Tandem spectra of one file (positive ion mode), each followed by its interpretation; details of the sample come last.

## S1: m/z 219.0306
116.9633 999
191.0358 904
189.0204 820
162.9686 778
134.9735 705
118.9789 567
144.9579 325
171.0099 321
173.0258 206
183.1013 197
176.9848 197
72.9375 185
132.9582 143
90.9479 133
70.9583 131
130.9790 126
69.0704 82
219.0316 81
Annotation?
Probably not a sample metabolite as such: iron adduct ion, FeC7H15O4+. RT = 3.9 min

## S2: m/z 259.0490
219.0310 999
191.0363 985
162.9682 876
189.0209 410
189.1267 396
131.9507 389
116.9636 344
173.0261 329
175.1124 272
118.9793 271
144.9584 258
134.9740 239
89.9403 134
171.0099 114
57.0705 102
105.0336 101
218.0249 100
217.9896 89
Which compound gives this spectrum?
Probably not a sample metabolite as such: iron adduct ion, FeC9H17NO4+. RT = 0.9 min

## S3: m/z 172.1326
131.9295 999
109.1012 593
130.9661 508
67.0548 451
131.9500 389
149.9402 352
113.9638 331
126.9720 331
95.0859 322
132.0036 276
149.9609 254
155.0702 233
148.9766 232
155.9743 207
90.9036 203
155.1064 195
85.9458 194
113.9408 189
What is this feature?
Ion formula C9H18NO2+; adduct and structure open. Some main peaks are unassigned, so the spectrum may be mixed. RT = 0.2 min

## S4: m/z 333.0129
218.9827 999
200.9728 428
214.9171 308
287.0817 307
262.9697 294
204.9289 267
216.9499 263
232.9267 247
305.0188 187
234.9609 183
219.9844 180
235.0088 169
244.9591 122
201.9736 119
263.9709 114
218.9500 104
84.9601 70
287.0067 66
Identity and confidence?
Reads as inorganic or metal-containing ion. RT = 1.1 min

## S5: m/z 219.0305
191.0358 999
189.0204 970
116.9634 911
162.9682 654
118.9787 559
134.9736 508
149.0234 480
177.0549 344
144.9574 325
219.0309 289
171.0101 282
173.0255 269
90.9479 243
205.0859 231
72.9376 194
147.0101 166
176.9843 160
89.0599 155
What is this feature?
Probably not a sample metabolite as such: iron adduct ion, FeC7H15O4+. RT = 5.2 min

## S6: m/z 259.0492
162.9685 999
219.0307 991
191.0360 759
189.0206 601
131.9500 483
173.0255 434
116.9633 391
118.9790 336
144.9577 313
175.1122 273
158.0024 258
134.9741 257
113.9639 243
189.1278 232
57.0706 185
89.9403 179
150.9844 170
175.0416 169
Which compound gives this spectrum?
Probably not a sample metabolite as such: iron adduct ion, FeC9H17NO4+. RT = 0.4 min

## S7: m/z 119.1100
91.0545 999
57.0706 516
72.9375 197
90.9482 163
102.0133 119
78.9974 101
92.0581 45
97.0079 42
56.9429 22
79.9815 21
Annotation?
No confident match or formula. RT = 2.4 min

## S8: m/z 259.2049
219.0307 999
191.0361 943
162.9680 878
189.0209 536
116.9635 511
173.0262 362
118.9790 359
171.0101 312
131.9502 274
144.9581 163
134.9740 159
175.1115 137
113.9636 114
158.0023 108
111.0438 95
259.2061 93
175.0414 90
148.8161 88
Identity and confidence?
No confident match or formula. RT = 5.1 min

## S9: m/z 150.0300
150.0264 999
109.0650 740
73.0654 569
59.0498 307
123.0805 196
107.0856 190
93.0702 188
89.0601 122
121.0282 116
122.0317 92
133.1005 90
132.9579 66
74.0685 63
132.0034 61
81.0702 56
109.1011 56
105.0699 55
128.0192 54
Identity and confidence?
No annotation. RT = 2.3 min

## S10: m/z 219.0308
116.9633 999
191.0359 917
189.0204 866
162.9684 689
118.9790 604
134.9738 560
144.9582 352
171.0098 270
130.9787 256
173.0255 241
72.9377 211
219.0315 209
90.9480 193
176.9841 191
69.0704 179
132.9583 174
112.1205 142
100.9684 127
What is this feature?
Probably not a sample metabolite as such: iron adduct ion, FeC7H15O4+. RT = 3.1 min

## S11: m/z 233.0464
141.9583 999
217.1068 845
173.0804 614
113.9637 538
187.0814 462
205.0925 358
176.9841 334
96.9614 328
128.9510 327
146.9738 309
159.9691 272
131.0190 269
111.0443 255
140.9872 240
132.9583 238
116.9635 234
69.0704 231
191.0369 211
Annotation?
Precursor loses C2H2O to 191.0369, C4H8 to 176.9841. By mass alone: 111.0443 C6H7O2+, 69.0704 C5H9+. RT = 2.0 min

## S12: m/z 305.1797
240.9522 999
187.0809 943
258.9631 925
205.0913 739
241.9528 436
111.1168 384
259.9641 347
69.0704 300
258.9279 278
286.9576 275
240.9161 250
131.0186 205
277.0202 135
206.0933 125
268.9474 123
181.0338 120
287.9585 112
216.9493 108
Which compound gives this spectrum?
By mass alone: 111.1168 C8H15+, 69.0704 C5H9+. RT = 1.1 min

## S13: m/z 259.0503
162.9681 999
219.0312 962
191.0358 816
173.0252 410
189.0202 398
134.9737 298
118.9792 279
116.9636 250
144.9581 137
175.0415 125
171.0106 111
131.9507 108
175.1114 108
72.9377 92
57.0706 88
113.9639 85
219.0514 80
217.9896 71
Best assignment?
Probably not a sample metabolite as such: iron adduct ion, FeC9H17NO4+. RT = 2.2 min

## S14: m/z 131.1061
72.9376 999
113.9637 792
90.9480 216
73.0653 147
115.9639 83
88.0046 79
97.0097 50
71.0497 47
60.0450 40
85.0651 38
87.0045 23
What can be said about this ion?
Likely formula C7H14O2 ([M+H]+, ion C7H15O2+). Some main peaks are unassigned, so the spectrum may be mixed. RT = 0.1 min

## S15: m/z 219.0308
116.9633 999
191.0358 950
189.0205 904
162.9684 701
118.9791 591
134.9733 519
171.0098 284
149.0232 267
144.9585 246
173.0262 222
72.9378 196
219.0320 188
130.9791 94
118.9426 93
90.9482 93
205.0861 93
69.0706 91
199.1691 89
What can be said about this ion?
Probably not a sample metabolite as such: iron adduct ion, FeC7H15O4+. RT = 2.3 min

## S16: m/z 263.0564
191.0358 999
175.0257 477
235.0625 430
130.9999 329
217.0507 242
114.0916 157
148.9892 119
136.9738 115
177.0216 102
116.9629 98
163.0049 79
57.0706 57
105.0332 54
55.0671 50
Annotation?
Probably not a sample metabolite as such: iron adduct ion, FeC9H19O5+. RT = 0.3 min

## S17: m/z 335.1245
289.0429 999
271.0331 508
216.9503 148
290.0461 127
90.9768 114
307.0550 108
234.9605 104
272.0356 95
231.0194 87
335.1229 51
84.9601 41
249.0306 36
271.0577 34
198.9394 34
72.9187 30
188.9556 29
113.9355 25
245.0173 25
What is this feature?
Ion formula C19H20NaO4+; adduct and structure open. Another ion of the same compound would help confirm this. Some main peaks are unassigned, so the spectrum may be mixed. RT = 1.4 min

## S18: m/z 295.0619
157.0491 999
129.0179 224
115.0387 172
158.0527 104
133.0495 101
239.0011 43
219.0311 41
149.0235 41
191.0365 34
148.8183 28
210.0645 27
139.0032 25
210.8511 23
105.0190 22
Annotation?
Candidate ion formulas, none certain: C14H15O5S+, score 0.39. By mass alone: 115.0387 C5H7O3+. RT = 3.7 min

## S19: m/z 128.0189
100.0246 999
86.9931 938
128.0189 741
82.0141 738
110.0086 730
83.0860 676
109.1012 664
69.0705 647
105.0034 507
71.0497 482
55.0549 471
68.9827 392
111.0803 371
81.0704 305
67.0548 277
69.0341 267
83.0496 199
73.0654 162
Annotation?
Precursor loses H2O to 110.0086, CO to 100.0246, CH2O2 to 82.0141. By mass alone: 69.0341 C4H5O+. RT = 1.5 min

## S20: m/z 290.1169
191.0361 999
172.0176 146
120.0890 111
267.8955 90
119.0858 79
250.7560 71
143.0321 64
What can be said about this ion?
Candidate ion formulas, none certain: C19H16NO2+, score 0.80. If right, neutral C19H15NO2, [M+H]+. By mass alone: 119.0858 C9H11+. RT = 0.4 min

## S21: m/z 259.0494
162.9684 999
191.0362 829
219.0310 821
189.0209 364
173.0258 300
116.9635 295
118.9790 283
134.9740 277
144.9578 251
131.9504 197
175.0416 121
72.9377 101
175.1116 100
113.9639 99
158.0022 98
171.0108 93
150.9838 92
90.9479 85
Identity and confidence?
Probably not a sample metabolite as such: iron adduct ion, FeC9H17NO4+. RT = 2.6 min

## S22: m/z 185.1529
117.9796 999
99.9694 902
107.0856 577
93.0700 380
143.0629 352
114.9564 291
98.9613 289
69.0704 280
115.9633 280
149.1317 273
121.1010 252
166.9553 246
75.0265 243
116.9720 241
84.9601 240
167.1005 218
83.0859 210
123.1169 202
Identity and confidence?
Likely formula C11H20O2 ([M+H]+, ion C11H21O2+). Some main peaks are unassigned, so the spectrum may be mixed. RT = 0.6 min

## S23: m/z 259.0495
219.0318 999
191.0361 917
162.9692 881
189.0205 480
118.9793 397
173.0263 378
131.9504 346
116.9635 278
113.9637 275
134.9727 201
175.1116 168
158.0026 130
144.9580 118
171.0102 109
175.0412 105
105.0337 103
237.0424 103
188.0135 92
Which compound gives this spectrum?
Probably not a sample metabolite as such: iron adduct ion, FeC9H17NO4+. RT = 3.2 min

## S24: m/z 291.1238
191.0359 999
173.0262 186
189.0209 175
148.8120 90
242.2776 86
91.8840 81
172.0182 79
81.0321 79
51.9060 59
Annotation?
Candidate ion formulas, none certain: C17H15N4O+, score 0.60. If right, neutral C17H14N4O, [M+H]+. RT = 2.2 min

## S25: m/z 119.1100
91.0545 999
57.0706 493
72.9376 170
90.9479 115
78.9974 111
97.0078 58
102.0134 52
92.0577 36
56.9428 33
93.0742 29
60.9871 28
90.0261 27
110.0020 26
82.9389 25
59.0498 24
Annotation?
Not annotated. RT = 4.3 min

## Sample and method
The study covers: Bacteria, Fungi
MS platform: Q Exactive Plus
Setting: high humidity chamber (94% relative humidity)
Material: building material coupon swab
Dataset: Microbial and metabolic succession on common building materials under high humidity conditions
